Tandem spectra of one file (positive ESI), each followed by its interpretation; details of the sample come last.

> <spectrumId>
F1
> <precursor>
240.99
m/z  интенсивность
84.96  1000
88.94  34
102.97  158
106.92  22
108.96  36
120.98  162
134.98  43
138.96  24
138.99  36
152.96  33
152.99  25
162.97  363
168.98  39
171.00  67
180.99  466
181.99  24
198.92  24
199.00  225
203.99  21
Likely inorganic or metal-containing ion. (p = 0.80). tR 507 s.

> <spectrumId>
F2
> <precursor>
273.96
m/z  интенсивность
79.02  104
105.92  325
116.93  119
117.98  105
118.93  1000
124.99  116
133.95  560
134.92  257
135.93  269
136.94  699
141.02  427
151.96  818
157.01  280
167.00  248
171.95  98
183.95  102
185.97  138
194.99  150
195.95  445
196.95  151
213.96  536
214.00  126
Likely inorganic or metal-containing ion. (p = 0.80). tR 503 s.

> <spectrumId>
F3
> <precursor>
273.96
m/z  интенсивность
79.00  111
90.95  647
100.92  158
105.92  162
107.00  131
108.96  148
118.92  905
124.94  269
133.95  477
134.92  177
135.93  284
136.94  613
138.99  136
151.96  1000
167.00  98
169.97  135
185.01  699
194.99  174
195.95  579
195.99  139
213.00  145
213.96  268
Likely inorganic or metal-containing ion. (p = 0.80). tR 504 s.

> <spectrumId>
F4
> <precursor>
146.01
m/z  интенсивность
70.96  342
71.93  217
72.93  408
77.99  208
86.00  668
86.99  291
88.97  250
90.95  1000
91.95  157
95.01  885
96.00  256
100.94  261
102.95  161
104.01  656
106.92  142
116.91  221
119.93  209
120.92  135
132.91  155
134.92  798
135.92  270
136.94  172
Likely inorganic or metal-containing ion. This scan alone may not settle the call. (p = 0.75). tR 491 s.

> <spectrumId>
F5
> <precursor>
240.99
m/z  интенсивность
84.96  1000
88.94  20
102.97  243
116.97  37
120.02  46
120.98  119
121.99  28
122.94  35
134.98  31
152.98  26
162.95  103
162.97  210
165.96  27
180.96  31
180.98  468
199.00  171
Likely inorganic or metal-containing ion. (p = 0.80). tR 491 s.

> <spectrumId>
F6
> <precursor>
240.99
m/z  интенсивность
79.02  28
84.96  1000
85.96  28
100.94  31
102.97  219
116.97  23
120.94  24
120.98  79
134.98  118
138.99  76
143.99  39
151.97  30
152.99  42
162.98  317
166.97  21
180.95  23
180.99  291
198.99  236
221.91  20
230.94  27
Likely inorganic or metal-containing ion. (p = 0.80). tR 490 s.

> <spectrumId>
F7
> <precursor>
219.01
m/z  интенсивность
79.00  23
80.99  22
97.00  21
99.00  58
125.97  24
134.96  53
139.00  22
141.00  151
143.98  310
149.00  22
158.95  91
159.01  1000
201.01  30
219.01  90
Likely inorganic or metal-containing ion. This scan alone may not settle the call. (p = 0.67). tR 493 s.

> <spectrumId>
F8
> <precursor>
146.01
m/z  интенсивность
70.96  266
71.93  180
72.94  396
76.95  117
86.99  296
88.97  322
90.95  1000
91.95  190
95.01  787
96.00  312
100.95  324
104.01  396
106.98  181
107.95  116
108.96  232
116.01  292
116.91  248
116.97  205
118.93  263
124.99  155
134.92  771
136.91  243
Likely inorganic or metal-containing ion. (p = 0.80). tR 492 s.

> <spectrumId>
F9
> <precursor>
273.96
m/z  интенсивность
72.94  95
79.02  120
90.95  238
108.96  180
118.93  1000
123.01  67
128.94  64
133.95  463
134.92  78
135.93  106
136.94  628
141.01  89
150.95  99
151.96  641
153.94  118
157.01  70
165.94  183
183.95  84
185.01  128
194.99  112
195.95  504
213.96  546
Likely inorganic or metal-containing ion. (p = 0.80). tR 486 s.

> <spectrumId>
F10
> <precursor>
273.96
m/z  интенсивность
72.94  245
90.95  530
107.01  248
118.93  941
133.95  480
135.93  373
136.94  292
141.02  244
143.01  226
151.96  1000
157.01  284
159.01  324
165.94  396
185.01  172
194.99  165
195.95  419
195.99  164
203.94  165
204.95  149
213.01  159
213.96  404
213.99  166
Likely inorganic or metal-containing ion. This scan alone may not settle the call. (p = 0.78). tR 507 s.

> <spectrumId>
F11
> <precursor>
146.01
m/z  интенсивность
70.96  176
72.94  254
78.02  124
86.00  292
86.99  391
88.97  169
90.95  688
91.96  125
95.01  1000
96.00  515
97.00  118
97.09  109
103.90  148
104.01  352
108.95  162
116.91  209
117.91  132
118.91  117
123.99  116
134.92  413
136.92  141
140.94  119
Likely inorganic or metal-containing ion. This scan alone may not settle the call. (p = 0.77). tR 508 s.

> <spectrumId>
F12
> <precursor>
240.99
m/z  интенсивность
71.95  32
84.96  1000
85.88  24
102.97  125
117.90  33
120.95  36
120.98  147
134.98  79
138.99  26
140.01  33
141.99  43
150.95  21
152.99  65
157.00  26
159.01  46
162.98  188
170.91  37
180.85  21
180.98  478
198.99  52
Likely inorganic or metal-containing ion. (p = 0.80). tR 508 s.

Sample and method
Mass spectrometer: Maxis II HD Bruker q-TOF
Run type: standard
Title: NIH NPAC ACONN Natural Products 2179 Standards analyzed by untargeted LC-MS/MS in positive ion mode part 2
